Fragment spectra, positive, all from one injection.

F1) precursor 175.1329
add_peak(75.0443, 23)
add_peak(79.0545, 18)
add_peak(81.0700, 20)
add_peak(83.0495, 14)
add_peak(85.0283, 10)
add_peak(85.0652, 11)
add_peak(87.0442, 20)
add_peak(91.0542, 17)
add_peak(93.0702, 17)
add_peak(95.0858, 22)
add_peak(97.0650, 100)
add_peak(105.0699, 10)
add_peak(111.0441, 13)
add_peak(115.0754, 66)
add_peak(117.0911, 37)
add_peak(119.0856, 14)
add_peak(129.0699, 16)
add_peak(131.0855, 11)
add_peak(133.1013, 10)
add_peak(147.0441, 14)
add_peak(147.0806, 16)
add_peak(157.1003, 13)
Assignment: Ion C9H19O3+, likely [M+H]+ of C9H18O3; structure open. Estimated probability 0.83. Observed at 3.5 min.
Peak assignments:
  75.0443 C3H7O2+ (loss of C6H12O)
  79.0545 C6H7+ (loss of C3H12O3)
  81.0700 C6H9+ (loss of C3H10O3)
  83.0495 C5H7O+ (loss of C4H12O2)
  85.0283 C4H5O2+ (loss of C5H14O)
  85.0652 C5H9O+ (loss of C4H10O2)
  87.0442 C4H7O2+ (loss of C5H12O)
  91.0542 C7H7+ (loss of C2H12O3)
  93.0702 C7H9+ (loss of C2H10O3)
  95.0858 C7H11+ (loss of C2H8O3)
  97.0650 C6H9O+ (loss of C3H10O2)
  105.0699 C8H9+ (loss of CH10O3)
  115.0754 C6H11O2+ (loss of C3H8O)
  117.0911 C6H13O2+ (loss of C3H6O)

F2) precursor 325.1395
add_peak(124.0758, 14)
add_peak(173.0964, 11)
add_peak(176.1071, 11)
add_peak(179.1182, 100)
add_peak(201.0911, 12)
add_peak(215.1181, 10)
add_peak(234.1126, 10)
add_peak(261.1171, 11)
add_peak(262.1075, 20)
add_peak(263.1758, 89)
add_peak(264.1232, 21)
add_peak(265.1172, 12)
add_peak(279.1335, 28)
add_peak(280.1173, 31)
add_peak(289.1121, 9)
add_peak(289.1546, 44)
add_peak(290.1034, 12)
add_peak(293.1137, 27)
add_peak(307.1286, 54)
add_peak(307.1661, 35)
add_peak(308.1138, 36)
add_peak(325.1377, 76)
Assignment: The ion is C15H21N2O6+. This scan alone may not settle the call. Estimated probability 0.97. Observed at 3.5 min.
Peak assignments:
  124.0758 C7H10NO+
  173.0964 C12H13O+ (loss of C3H8N2O5)
  176.1071 C11H14NO+ (loss of C4H7NO5)
  179.1182 C10H15N2O+ (loss of C5H6O5)
  201.0911 C13H13O2+ (loss of C2H8N2O4)
  215.1181 C13H15N2O+ (loss of C2H6O5)
  234.1126 C13H16NO3+ (loss of C2H5NO3)
  262.1075 C14H16NO4+ (loss of CH5NO2)
  264.1232 C14H18NO4+ (loss of CH3NO2)
  279.1335 C14H19N2O4+ (loss of CH2O2)
  280.1173 C14H18NO5+ (loss of CH3NO)
  290.1034 C15H16NO5+ (loss of H2O + NH3)
  293.1137 C14H17N2O5+ (loss of CH4O)
  307.1286 C15H19N2O5+ (loss of H2O)
  308.1138 C15H18NO6+ (loss of NH3)
  325.1377 C15H21N2O6+ (precursor)

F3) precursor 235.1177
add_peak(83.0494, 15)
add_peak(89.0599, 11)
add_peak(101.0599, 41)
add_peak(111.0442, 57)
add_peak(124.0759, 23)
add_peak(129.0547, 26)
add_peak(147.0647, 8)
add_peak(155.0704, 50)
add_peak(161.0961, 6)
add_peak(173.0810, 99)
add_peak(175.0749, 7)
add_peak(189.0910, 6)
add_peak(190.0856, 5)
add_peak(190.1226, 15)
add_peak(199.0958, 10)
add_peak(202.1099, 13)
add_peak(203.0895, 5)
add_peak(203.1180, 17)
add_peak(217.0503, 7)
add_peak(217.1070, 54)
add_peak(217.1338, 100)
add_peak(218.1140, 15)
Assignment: The ion is C10H19O6+. Estimated probability 1.00. Observed at 3.6 min.
Peak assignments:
  83.0494 C5H7O+ (loss of C5H12O5)
  89.0599 C4H9O2+ (loss of C6H10O4)
  101.0599 C5H9O2+ (loss of C5H10O4)
  111.0442 C6H7O2+ (loss of C4H12O4)
  129.0547 C6H9O3+ (loss of C4H10O3)
  147.0647 C6H11O4+ (loss of C4H8O2)
  155.0704 C8H11O3+ (loss of C2H8O3)
  173.0810 C8H13O4+ (loss of C2H6O2)
  199.0958 C10H15O4+ (loss of 2 H2O)
  217.1070 C10H17O5+ (loss of H2O)

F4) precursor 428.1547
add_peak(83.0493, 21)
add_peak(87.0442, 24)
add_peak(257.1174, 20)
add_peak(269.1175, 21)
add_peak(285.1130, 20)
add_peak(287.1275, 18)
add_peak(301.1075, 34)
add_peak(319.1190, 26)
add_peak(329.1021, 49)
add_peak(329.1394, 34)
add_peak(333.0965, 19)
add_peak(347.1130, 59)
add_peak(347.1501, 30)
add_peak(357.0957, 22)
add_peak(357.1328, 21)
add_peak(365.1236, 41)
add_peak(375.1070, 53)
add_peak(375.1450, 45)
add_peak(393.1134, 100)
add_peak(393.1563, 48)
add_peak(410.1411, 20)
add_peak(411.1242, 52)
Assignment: Ion C19H26NO10+, likely [M+NH4]+ of C19H22O10; structure open. Estimated probability 0.89. Observed at 3.6 min.
Peak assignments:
  83.0493 C5H7O+
  87.0442 C4H7O2+
  257.1174 C16H17O3+ (loss of C3H9NO7)
  269.1175 C17H17O3+ (loss of C2H9NO7)
  285.1130 C17H17O4+ (loss of C2H9NO6)
  287.1275 C17H19O4+ (loss of C2H7NO6)
  301.1075 C17H17O5+ (loss of C2H9NO5)
  329.1021 C18H17O6+ (loss of CH9NO4)
  333.0965 C17H17O7+ (loss of C2H9NO3)
  347.1130 C18H19O7+ (loss of CH7NO3)
  365.1236 C18H21O8+ (loss of CH5NO2)
  375.1070 C19H19O8+ (loss of 2 H2O + NH3)

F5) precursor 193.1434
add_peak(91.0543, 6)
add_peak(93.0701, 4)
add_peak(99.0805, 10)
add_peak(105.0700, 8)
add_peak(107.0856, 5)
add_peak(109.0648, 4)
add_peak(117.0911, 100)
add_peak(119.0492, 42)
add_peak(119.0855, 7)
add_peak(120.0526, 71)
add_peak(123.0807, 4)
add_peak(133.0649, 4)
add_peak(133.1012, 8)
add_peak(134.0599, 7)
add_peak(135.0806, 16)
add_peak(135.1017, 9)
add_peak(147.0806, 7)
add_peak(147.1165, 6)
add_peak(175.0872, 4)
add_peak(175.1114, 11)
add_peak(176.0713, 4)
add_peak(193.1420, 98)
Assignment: Low-mass fragments fit 135.1017 C6H15O3+, 117.0911 C6H13O2+. Observed at 3.7 min.

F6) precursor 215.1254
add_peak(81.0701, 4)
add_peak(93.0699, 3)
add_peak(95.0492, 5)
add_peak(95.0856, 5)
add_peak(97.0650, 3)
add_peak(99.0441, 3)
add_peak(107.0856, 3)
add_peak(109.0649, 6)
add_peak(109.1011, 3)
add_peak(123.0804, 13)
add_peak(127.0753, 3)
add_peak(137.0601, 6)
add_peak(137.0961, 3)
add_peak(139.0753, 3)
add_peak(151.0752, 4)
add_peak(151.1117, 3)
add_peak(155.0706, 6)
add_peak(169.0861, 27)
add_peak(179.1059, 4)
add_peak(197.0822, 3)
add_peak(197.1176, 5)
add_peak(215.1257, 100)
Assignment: Tentative composition C9H20NaO4+. Another ion of the same compound would help confirm this. Observed at 3.7 min.

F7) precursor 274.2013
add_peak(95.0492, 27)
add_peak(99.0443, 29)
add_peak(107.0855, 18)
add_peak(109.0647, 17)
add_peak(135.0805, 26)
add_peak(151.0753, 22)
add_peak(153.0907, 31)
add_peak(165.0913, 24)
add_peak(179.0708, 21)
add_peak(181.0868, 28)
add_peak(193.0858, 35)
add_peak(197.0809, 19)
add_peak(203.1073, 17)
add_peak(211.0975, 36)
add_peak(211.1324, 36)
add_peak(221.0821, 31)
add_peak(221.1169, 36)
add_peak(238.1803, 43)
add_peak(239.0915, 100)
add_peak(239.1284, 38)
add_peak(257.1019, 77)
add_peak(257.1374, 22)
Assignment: The ion is C14H28NO4+. This scan alone may not settle the call. Observed at 3.7 min.

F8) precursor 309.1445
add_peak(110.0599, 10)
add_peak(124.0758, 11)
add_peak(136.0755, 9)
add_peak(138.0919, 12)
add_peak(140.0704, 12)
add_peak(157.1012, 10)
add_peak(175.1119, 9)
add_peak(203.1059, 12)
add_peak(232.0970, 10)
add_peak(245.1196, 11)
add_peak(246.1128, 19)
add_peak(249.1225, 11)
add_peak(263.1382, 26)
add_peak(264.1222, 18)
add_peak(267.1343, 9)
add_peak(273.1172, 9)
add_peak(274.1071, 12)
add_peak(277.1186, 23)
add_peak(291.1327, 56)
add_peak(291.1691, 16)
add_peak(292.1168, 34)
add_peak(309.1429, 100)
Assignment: The ion is C15H21N2O5+. Estimated probability 0.99. Observed at 3.7 min.
Peak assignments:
  110.0599 C6H8NO+ (loss of C9H13NO4)
  124.0758 C7H10NO+ (loss of C8H11NO4)
  136.0755 C8H10NO+ (loss of C7H11NO4)
  138.0919 C8H12NO+ (loss of C7H9NO4)
  140.0704 C7H10NO2+ (loss of C8H11NO3)
  157.1012 C12H13+ (loss of C3H8N2O5)
  175.1119 C12H15O+ (loss of C3H6N2O4)
  203.1059 C13H15O2+ (loss of C2H6N2O3)
  232.0970 C13H14NO3+ (loss of C2H7NO2)
  246.1128 C14H16NO3+ (loss of CH5NO2)
  267.1343 C13H19N2O4+ (loss of C2H2O)
  274.1071 C15H16NO4+ (loss of H2O + NH3)
  277.1186 C14H17N2O4+ (loss of CH4O)
  309.1429 C15H21N2O5+ (precursor)

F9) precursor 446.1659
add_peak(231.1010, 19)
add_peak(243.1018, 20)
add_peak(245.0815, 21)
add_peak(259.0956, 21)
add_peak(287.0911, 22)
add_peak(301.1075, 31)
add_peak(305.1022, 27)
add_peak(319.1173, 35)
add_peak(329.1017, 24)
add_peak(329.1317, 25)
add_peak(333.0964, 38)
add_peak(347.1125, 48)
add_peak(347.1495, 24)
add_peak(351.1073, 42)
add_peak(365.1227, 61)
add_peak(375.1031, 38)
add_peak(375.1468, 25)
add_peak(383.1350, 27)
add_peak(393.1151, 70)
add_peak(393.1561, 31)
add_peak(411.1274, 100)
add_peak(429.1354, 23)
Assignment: The ion is C19H28NO11+. Estimated probability 0.95. Observed at 3.8 min.
Peak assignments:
  231.1010 C14H15O3+
  243.1018 C15H15O3+
  245.0815 C14H13O4+
  287.0911 C16H15O5+ (loss of C3H13NO6)
  301.1075 C17H17O5+ (loss of C2H11NO6)
  305.1022 C16H17O6+ (loss of C3H11NO5)
  319.1173 C17H19O6+ (loss of C2H9NO5)
  329.1017 C18H17O6+ (loss of CH11NO5)
  333.0964 C17H17O7+ (loss of C2H11NO4)
  347.1125 C18H19O7+ (loss of CH9NO4)
  351.1073 C17H19O8+ (loss of C2H9NO3)
  365.1227 C18H21O8+ (loss of CH7NO3)
  383.1350 C18H23O9+ (loss of CH5NO2)

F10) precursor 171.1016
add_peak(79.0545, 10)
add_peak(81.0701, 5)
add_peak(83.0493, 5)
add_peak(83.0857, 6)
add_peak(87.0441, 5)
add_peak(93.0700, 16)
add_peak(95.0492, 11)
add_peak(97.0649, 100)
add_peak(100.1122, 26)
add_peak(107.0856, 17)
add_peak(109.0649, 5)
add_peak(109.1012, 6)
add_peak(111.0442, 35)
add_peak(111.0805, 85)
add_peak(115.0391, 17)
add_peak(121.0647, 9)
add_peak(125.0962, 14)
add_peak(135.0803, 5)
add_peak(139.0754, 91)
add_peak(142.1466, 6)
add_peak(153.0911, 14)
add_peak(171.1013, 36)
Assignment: Ion C9H15O3+, likely [M+H]+ of C9H14O3; structure open. Estimated probability 0.78. Observed at 3.8 min.
Peak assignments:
  79.0545 C6H7+ (loss of C3H8O3)
  81.0701 C6H9+ (loss of C3H6O3)
  83.0493 C5H7O+ (loss of C4H8O2)
  83.0857 C6H11+ (loss of C3H4O3)
  87.0441 C4H7O2+ (loss of C5H8O)
  93.0700 C7H9+ (loss of C2H6O3)
  95.0492 C6H7O+ (loss of C3H8O2)
  97.0649 C6H9O+ (loss of C3H6O2)
  107.0856 C8H11+ (loss of CH2O2 + H2O)
  109.0649 C7H9O+ (loss of C2H6O2)
  109.1012 C8H13+ (loss of CH2O3)
  111.0442 C6H7O2+ (loss of C3H8O)
  111.0805 C7H11O+ (loss of C2H4O2)
  115.0391 C5H7O3+ (loss of C4H8)
  121.0647 C8H9O+ (loss of CH6O2)
  125.0962 C8H13O+ (loss of CH2O2)
  135.0803 C9H11O+ (loss of 2 H2O)
  139.0754 C8H11O2+ (loss of CH4O)
  153.0911 C9H13O2+ (loss of H2O)
  171.1013 C9H15O3+ (precursor)

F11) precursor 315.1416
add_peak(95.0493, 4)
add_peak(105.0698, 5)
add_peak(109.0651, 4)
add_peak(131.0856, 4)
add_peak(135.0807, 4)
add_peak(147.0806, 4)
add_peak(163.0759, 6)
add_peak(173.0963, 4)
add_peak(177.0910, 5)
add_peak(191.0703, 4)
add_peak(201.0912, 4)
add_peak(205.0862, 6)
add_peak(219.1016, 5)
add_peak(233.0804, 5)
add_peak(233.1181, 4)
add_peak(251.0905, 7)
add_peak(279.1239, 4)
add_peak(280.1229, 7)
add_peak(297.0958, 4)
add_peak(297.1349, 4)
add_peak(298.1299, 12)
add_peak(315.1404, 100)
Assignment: Low-mass fragments fit 135.0807 C9H11O+, 131.0856 C10H11+, 109.0651 C7H9O+, 105.0698 C8H9+, 95.0493 C6H7O+. Observed at 3.8 min.

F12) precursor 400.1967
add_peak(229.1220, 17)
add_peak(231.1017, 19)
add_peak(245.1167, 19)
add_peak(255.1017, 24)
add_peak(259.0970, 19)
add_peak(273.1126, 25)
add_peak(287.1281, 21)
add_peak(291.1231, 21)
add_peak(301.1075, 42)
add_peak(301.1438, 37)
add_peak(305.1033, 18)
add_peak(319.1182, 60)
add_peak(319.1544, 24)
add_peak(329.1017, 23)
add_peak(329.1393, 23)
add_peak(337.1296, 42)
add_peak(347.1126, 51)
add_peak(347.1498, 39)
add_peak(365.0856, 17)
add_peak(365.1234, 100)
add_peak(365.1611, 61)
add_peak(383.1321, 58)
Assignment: Ion C19H30NO8+, likely [M+NH4]+ of C19H26O8; structure open. Estimated probability 0.94. Observed at 3.8 min.
Peak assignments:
  255.1017 C16H15O3+ (loss of C3H15NO5)
  273.1126 C16H17O4+ (loss of C3H13NO4)
  287.1281 C17H19O4+ (loss of C2H11NO4)
  291.1231 C16H19O5+ (loss of C3H11NO3)
  301.1075 C17H17O5+ (loss of C2H13NO3)
  301.1438 C18H21O4+ (loss of CH9NO4)
  319.1182 C17H19O6+ (loss of C2H11NO2)
  319.1544 C18H23O5+ (loss of CH7NO3)
  329.1393 C19H21O5+ (loss of H9NO3)
  347.1498 C19H23O6+ (loss of 2 H2O + NH3)

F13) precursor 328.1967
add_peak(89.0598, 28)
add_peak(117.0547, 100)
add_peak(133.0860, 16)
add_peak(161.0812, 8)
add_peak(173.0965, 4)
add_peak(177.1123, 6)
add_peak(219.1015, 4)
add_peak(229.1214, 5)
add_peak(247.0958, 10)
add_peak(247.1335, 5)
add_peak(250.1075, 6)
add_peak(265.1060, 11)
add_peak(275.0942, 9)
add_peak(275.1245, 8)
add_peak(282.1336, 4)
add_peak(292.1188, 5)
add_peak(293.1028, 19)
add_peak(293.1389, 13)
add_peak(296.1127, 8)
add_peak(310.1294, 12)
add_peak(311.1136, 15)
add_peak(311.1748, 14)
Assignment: [M+NH4]+ of C13H26O8; a weak lead is COC(=O)COCCOCCOCCOCCOCCO or something close to it. Estimated probability 0.52. Observed at 3.9 min.
Peak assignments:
  89.0598 C4H9O2+
  117.0547 C5H9O3+
  133.0860 C6H13O3+ (loss of C7H17NO5)
  161.0812 C7H13O4+ (loss of C6H17NO4)
  173.0965 C12H13O+ (loss of CH17NO7)
  177.1123 C8H17O4+ (loss of C5H13NO4)
Candidates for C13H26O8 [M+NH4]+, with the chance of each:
  COC(=O)COCCOCCOCCOCCOCCO 0.24
  not listed 0.76

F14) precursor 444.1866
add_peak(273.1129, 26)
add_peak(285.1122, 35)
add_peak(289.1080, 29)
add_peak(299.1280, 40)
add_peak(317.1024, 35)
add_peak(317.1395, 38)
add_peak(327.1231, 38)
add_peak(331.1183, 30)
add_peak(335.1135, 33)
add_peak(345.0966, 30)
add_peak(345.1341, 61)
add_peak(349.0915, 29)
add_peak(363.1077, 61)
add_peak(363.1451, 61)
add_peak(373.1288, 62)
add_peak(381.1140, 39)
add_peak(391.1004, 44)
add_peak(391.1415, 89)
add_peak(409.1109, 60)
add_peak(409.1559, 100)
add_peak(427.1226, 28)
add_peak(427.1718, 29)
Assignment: The ion is C20H30NO10+. Estimated probability 1.00. Observed at 3.9 min.
Peak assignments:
  285.1122 C17H17O4+ (loss of C3H13NO6)
  299.1280 C18H19O4+ (loss of C2H11NO6)
  317.1024 C17H17O6+ (loss of C3H13NO4)
  317.1395 C18H21O5+ (loss of C2H9NO5)
  327.1231 C19H19O5+ (loss of CH11NO5)
  331.1183 C18H19O6+ (loss of C2H11NO4)
  335.1135 C17H19O7+ (loss of C3H11NO3)
  345.0966 C18H17O7+ (loss of C2H13NO3)
  345.1341 C19H21O6+ (loss of CH9NO4)
  349.0915 C17H17O8+ (loss of C3H13NO2)
  363.1077 C18H19O8+ (loss of C2H11NO2)
  363.1451 C19H23O7+ (loss of CH7NO3)
  373.1288 C20H21O7+ (loss of H9NO3)

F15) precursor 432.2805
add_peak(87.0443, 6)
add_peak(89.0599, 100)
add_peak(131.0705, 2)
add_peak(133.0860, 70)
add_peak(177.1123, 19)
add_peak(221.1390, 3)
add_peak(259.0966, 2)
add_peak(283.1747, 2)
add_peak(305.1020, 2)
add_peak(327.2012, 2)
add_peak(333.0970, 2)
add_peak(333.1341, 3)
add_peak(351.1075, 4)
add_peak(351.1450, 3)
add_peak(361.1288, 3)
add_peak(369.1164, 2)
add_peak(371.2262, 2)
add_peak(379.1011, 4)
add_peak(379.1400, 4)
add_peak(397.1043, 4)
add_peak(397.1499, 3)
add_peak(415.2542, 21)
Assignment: [M+NH4]+ of C18H38O10, probably Nonaethylene glycol, OCCOCCOCCOCCOCCOCCOCCOCCOCCO. Estimated probability 0.86. Observed at 3.9 min.
Peak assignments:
  87.0443 C4H7O2+
  89.0599 C4H9O2+ (*CCOCCO)
  133.0860 C6H13O3+ (*CCOCCOCCO)
  177.1123 C8H17O4+ (*CCOCCOCCOCCO)
  415.2542 C18H39O10+ (loss of NH3)
Candidates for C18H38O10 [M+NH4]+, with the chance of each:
  Nonaethylene glycol, OCCOCCOCCOCCOCCOCCOCCOCCOCCO 0.86
  not listed 0.14

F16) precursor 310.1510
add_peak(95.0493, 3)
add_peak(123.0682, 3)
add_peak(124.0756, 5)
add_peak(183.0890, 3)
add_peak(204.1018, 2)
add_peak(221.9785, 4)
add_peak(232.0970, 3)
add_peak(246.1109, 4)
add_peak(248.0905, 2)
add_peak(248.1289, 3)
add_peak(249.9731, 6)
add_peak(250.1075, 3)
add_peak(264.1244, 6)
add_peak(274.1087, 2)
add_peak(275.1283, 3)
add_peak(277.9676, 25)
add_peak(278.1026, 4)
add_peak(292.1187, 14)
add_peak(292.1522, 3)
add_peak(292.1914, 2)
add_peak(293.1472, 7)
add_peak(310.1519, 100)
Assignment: Low-mass fragments fit 124.0756 C7H10NO+, 95.0493 C6H7O+. Observed at 4.0 min.

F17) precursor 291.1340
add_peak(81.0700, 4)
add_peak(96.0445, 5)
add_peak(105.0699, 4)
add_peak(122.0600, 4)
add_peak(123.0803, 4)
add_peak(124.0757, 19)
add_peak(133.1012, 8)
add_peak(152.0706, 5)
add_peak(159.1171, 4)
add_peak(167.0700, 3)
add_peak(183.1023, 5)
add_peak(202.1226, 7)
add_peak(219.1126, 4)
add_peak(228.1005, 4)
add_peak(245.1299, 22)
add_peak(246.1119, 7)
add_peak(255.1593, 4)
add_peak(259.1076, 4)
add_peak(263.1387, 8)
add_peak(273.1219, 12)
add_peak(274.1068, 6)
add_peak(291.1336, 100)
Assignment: The ion is C15H19N2O4+. Estimated probability 0.99. Observed at 4.0 min.
Peak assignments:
  81.0700 C6H9+
  96.0445 C5H6NO+ (loss of C10H13NO3)
  105.0699 C8H9+ (loss of C7H10N2O4)
  122.0600 C7H8NO+ (loss of C8H11NO3)
  123.0803 C8H11O+ (loss of C7H8N2O3)
  124.0757 C7H10NO+ (loss of C8H9NO3)
  133.1012 C10H13+ (loss of C5H6N2O4)
  152.0706 C8H10NO2+ (loss of C7H9NO2)
  159.1171 C12H15+ (loss of C3H4N2O4)
  167.0700 C9H11O3+ (loss of C6H8N2O)
  183.1023 C10H15O3+ (loss of C5H4N2O)
  202.1226 C13H16NO+ (loss of C2H3NO3)
  219.1126 C12H15N2O2+ (loss of C3H4O2)
  246.1119 C14H16NO3+ (loss of CH3NO)
  259.1076 C14H15N2O3+ (loss of CH4O)
  263.1387 C14H19N2O3+ (loss of CO)
  274.1068 C15H16NO4+ (loss of NH3)
  291.1336 C15H19N2O4+ (precursor)

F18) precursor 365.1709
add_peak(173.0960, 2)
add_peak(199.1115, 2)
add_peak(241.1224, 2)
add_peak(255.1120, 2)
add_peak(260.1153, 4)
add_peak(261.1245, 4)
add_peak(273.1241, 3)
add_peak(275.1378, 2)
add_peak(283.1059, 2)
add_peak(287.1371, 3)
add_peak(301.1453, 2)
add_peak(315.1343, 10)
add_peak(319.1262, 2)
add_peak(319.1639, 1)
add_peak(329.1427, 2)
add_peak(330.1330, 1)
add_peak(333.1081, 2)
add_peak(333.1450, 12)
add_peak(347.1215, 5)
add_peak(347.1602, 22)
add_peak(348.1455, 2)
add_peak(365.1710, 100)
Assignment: Ion C18H25N2O6+, likely [M+H]+ of C18H24N2O6; structure open. Estimated probability 0.83. Observed at 4.0 min.
Peak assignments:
  173.0960 C12H13O+ (loss of C6H12N2O5)
  199.1115 C14H15O+ (loss of C4H10N2O5)
  241.1224 C16H17O2+ (loss of C2H8N2O4)
  255.1120 C15H15N2O2+ (loss of C3H10O4)
  260.1153 C14H16N2O3+•
  261.1245 C14H17N2O3+ (loss of C4H8O3)
  273.1241 C15H17N2O3+ (loss of C3H8O3)
  283.1059 C13H17NO6+•
  287.1371 C13H21NO6+•
  315.1343 C17H19N2O4+ (loss of CH6O2)
  330.1330 C18H20NO5+ (loss of H2O + NH3)
  333.1450 C17H21N2O5+ (loss of CH4O)
  347.1602 C18H23N2O5+ (loss of H2O)
  365.1710 C18H25N2O6+ (precursor)

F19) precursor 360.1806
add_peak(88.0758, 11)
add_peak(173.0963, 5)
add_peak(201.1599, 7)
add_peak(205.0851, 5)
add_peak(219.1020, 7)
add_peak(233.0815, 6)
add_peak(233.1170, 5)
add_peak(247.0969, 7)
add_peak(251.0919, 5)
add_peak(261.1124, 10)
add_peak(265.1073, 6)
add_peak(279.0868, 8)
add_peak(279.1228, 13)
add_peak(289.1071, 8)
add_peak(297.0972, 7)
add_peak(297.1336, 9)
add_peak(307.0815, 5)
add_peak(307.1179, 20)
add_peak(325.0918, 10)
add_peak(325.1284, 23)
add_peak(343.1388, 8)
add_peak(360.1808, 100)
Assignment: Low-mass fragments fit 88.0758 C4H10NO+. Observed at 4.0 min.

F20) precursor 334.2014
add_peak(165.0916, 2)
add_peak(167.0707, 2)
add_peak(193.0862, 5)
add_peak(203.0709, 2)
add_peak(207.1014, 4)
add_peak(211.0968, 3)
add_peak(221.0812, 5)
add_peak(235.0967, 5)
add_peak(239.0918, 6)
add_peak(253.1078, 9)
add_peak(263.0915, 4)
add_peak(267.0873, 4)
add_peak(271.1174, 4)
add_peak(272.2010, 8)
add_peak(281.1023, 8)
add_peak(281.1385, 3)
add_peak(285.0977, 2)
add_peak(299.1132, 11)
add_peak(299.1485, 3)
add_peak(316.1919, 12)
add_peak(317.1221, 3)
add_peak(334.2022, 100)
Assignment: Ion C19H28NO4+, likely [M+H]+ of C19H27NO4; structure open. Estimated probability 0.75. Observed at 4.1 min.
Peak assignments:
  165.0916 C10H13O2+ (loss of C9H15NO2)
  167.0707 C9H11O3+ (loss of C10H17NO)
  193.0862 C11H13O3+ (loss of C8H15NO)
  203.0709 C12H11O3+ (loss of C7H17NO)
  207.1014 C12H15O3+ (loss of C7H13NO)
  211.0968 C11H15O4+ (loss of C8H13N)
  221.0812 C12H13O4+ (loss of C7H15N)
  235.0967 C13H15O4+ (loss of C6H13N)
  272.2010 C18H26NO+ (loss of CH2O3)
  316.1919 C19H26NO3+ (loss of H2O)
  334.2022 C19H28NO4+ (precursor)

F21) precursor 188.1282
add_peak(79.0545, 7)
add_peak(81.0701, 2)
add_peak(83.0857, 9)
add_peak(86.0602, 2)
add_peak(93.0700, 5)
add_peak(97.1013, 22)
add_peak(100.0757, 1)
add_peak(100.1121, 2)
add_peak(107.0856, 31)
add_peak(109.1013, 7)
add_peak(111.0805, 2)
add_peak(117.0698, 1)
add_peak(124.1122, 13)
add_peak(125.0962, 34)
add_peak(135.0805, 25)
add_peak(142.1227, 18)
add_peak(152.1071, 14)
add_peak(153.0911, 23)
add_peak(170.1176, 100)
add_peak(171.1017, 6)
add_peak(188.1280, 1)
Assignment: Tentatively 9-amino-9-oxononanoic acid, NC(=O)CCCCCCCC(=O)O (C9H17NO3, [M+H]+). Estimated probability 0.53. Observed at 4.2 min.
Peak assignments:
  79.0545 C6H7+ (loss of C3H11NO3)
  83.0857 C6H11+ (loss of C3H7NO3)
  93.0700 C7H9+ (loss of C2H9NO3)
  97.1013 C7H13+ (loss of C2H5NO3)
  107.0856 C8H11+ (loss of CH7NO3)
  109.1013 C8H13+ (loss of CH5NO3)
  124.1122 C8H14N+ (loss of CH2O2 + H2O)
  125.0962 C8H13O+ (loss of CH5NO2)
  135.0805 C9H11O+ (loss of 2 H2O + NH3)
  142.1227 C8H16NO+ (loss of CH2O2)
  152.1071 C9H14NO+ (loss of 2 H2O)
  153.0911 C9H13O2+ (loss of H2O + NH3)
  170.1176 C9H16NO2+ (loss of H2O)
  171.1017 C9H15O3+ (loss of NH3)
  188.1280 C9H18NO3+ (precursor)
Candidates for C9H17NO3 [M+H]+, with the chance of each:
  9-amino-9-oxononanoic acid, NC(=O)CCCCCCCC(=O)O 0.53
  8-amino-7-oxononanoic acid, CC(N)C(=O)CCCCCC(=O)O 0.07
  8-amino-2-methyl-8-oxooctanoic acid, CC(CCCCCC(N)=O)C(=O)O 0.05
  not listed 0.35

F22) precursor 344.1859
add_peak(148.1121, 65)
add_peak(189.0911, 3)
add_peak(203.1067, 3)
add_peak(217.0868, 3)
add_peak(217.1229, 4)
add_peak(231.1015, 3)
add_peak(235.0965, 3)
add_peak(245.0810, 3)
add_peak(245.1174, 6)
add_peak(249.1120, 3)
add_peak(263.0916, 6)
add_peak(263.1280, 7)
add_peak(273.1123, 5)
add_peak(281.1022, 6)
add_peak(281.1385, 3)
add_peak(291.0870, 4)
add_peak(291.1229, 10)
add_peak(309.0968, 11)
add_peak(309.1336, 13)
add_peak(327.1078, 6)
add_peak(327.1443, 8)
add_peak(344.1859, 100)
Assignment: Tentative composition C20H26NO4+. Estimated probability 0.85. Observed at 4.2 min.
Peak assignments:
  148.1121 C10H14N+ (loss of C10H12O4)
  189.0911 C12H13O2+ (loss of C8H13NO2)
  203.1067 C13H15O2+ (loss of C7H11NO2)
  217.0868 C13H13O3+ (loss of C7H13NO)
  217.1229 C14H17O2+ (loss of C6H9NO2)
  231.1015 C14H15O3+ (loss of C6H11NO)
  235.0965 C13H15O4+ (loss of C7H11N)
  245.0810 C14H13O4+ (loss of C6H13N)
  245.1174 C15H17O3+ (loss of C5H9NO)
  249.1120 C14H17O4+ (loss of C6H9N)
  263.1280 C15H19O4+ (loss of C5H7N)
  273.1123 C16H17O4+ (loss of C4H9N)
  344.1859 C20H26NO4+ (precursor)

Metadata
Source given for the study: environmental samples
Mass spectrometer: Q Exactive
Sample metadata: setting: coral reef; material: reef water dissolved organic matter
Project: Moorea2021 Diel PearlJam Recharge
Tags: Coral reefs, DOM
